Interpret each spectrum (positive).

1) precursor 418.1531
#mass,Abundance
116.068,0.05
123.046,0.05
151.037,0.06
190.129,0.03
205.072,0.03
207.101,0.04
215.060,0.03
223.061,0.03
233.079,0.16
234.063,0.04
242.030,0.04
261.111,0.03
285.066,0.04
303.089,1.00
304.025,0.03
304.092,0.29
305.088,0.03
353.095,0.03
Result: Not annotated. Eluted at 124 s.

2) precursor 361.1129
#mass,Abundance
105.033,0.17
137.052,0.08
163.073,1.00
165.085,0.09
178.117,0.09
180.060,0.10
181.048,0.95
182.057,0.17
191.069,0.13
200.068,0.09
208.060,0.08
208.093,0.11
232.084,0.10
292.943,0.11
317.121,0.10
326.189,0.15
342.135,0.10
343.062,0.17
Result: Ranked ion formulas (unconfirmed): C19H16F3N2O2+ (78% of fragment height). The first would be C19H15F3N2O2 as [M+H]+. If C19H16F3N2O2+: peaks explained: 208.060 C8H9F3NO2+, 200.068 C10H9F3N+, 180.060 C10H8F2N+, 163.073 C8H10F3+. Eluted at 134 s.

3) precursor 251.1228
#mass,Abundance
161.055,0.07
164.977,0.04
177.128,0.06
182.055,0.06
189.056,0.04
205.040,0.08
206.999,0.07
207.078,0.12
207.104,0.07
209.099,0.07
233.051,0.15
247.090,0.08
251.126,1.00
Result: Tentative composition C12H20NaO4+. Another ion of the same compound would help confirm this. Eluted at 135 s.

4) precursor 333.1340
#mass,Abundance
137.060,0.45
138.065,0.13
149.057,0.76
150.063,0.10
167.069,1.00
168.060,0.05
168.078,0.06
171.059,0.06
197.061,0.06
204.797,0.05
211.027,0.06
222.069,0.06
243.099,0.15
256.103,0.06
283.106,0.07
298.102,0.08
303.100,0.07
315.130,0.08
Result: Tentative composition C18H21O6+. Another ion of the same compound would help confirm this. (p = 0.81). Eluted at 135 s.
Peak formulas, by exact mass: 197.061 C13H9O2+; 167.069 C9H11O3+; 137.060 C8H9O2+

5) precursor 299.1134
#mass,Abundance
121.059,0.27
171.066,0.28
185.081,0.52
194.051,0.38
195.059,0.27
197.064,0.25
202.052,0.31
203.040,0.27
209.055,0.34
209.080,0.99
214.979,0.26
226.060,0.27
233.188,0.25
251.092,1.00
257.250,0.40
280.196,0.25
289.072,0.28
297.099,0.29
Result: Unassigned. Eluted at 137 s.

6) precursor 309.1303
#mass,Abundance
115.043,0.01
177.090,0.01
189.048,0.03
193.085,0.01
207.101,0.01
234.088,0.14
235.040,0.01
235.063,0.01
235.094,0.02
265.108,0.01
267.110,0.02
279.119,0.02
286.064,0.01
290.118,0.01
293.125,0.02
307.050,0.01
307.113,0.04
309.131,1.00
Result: Tentative composition C14H22NaO6+. Eluted at 160 s.

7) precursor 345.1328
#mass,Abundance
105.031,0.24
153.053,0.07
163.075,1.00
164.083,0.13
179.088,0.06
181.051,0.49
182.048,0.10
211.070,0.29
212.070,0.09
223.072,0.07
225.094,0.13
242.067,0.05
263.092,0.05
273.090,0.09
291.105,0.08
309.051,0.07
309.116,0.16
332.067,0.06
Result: C19H21O6+; most likely C19H20O6 as [M+H]+. No structure assigned. (p = 0.73). Eluted at 165 s.
Peak formulas, by exact mass: 309.116 C19H17O4+; 291.105 C19H15O3+; 273.090 C19H13O2+; 263.092 C14H15O5+; 181.051 C9H9O4+; 163.075 C10H11O2+

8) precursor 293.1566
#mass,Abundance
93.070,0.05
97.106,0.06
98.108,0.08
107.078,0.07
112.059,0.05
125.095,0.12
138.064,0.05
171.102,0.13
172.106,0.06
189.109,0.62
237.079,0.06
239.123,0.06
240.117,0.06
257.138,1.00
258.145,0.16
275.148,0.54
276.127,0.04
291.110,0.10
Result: Ranked ion formulas (unconfirmed): C12H22N4NaO3+ (79% of fragment height). Neutral losses: H2O to 275.148, 2 H2O to 257.138. Eluted at 169 s.

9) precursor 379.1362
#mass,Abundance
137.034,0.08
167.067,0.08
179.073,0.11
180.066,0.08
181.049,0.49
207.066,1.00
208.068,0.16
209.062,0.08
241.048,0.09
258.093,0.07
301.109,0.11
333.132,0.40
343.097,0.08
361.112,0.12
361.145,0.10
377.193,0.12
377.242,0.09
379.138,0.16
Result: Tentative composition C19H23O8+. This scan alone may not settle the call. (p = 0.76). Eluted at 174 s.
Peak formulas, by exact mass: 379.138 precursor; 333.132 C18H21O6+; 301.109 C17H17O5+; 207.066 C11H11O4+; 181.049 C9H9O4+

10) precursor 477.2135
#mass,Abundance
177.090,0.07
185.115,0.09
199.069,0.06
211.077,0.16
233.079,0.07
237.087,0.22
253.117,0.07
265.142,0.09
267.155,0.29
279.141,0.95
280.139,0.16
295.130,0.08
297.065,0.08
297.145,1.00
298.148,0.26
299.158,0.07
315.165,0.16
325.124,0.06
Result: Tentative composition C25H33O9+. This scan alone may not settle the call. Much of the strong signal is not assigned to this ion. Eluted at 176 s.

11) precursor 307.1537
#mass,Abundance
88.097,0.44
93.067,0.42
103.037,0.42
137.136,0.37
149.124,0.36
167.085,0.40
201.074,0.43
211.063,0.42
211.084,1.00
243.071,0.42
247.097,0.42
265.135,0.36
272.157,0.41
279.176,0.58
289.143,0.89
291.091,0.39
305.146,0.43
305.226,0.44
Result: Neutral losses: H2O to 289.143. Low-mass fragments fit 103.037 C4H7O3+. Eluted at 184 s.

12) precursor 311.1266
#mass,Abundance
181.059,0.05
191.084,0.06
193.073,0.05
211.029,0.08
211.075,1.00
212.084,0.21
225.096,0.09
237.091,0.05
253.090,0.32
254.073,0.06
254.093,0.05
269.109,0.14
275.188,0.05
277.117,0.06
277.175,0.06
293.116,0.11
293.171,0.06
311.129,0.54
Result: Tentative composition C19H19O4+. (p = 0.87). Eluted at 192 s.
Peak formulas, by exact mass: 311.129 precursor; 293.116 C19H17O3+; 237.091 C16H13O2+; 211.075 C14H11O2+; 191.084 C15H11+

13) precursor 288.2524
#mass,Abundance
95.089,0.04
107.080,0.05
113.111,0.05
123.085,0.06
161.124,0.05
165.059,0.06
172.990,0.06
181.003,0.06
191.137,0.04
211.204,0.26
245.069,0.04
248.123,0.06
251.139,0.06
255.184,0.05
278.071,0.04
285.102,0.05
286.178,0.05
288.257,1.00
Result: Tentative composition C16H34NO3+. Eluted at 232 s.

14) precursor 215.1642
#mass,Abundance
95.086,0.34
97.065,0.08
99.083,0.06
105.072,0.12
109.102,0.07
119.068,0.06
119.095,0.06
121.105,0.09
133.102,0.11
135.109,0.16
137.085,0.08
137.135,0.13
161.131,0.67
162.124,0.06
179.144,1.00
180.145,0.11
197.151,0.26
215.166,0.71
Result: C12H23O3+; most likely C12H22O3 as [M+H]+. No structure assigned. (p = 0.79). Eluted at 236 s.
Peak formulas, by exact mass: 215.166 precursor; 179.144 C12H19O+; 161.131 C12H17+; 133.102 C10H13+; 109.102 C8H13+; 97.065 C6H9O+; 95.086 C7H11+

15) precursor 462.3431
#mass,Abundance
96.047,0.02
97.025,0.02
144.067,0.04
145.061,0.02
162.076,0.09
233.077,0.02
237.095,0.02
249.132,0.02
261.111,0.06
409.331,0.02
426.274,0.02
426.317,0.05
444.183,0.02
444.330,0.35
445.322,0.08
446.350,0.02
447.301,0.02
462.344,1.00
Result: Tentative composition C24H48NO7+. (p = 0.57). Eluted at 267 s.
Peak formulas, by exact mass: 462.344 precursor; 444.330 C24H46NO6+; 249.132 C11H21O6+; 237.095 C9H17O7+; 162.076 C6H12NO4+; 144.067 C6H10NO3+

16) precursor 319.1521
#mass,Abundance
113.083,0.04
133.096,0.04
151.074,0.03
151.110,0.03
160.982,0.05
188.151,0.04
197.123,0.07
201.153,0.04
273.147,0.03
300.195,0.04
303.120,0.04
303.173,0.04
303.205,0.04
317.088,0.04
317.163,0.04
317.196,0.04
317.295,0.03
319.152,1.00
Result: Neutral losses: CH2O2 to 273.147. Low-mass fragments fit 133.096 C5H13N2O2+. Eluted at 272 s.

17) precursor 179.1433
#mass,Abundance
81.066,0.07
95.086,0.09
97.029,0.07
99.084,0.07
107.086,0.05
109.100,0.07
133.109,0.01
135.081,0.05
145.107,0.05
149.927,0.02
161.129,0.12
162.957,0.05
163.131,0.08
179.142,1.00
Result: Tentative composition C12H19O+. Eluted at 273 s.

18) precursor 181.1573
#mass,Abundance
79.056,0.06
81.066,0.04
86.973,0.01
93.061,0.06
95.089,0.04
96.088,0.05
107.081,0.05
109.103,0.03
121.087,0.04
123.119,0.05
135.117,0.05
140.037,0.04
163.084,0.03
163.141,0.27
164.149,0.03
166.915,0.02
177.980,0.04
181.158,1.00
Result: Tentative composition C12H21O+. This scan alone may not settle the call. Eluted at 274 s.

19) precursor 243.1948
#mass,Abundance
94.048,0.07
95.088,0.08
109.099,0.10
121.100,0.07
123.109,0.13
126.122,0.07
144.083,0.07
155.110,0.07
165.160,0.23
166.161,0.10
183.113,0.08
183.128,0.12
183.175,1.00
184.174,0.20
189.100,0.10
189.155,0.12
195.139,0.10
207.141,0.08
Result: Tentative composition C14H27O3+. (p = 0.59). Eluted at 278 s.
Peak formulas, by exact mass: 195.139 C12H19O2+; 183.175 C12H23O+; 121.100 C9H13+

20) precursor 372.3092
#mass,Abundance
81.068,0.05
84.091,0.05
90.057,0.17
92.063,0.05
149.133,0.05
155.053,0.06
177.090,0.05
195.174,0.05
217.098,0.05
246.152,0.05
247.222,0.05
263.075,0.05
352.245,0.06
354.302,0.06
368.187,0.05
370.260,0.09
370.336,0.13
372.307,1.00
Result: Tentative composition C21H42NO4+. Eluted at 298 s.

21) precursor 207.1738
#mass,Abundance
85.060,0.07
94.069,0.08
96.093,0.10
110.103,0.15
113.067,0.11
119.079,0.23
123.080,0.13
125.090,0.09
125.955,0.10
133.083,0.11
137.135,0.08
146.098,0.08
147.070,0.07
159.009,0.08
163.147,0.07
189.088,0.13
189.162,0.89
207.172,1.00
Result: Tentative composition C14H23O+. This scan alone may not settle the call. Eluted at 299 s.

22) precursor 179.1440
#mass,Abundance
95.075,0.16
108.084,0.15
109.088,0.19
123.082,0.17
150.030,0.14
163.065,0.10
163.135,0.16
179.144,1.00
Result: Tentative composition C12H19O+. This scan alone may not settle the call. Eluted at 304 s.

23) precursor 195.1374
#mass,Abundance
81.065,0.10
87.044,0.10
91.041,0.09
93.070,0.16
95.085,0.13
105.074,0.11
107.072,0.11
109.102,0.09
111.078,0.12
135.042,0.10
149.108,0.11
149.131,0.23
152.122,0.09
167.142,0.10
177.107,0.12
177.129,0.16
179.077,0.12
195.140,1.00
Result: The ion is C12H19O2+. Eluted at 310 s.

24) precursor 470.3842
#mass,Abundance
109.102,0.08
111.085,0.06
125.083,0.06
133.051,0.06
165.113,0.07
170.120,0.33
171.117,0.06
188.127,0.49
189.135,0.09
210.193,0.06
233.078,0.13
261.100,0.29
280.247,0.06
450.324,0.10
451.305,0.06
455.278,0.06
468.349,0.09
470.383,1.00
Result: Tentative composition C27H52NO5+. Eluted at 311 s.

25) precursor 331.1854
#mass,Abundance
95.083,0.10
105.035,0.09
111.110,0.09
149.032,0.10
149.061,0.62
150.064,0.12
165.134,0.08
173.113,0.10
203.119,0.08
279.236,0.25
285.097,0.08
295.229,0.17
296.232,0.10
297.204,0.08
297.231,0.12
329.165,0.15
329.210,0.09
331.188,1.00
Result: Tentative composition C18H28NaO4+. Another ion of the same compound would help confirm this. Eluted at 312 s.

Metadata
Species: Homo sapiens
MS platform: maXis
Run details: method: reverse phase C18, positive ESI, maXis II; clinical group: deceased; treatment: decomposition of donor body outdoors; extract: 80% methanol; material: skin swab
Title: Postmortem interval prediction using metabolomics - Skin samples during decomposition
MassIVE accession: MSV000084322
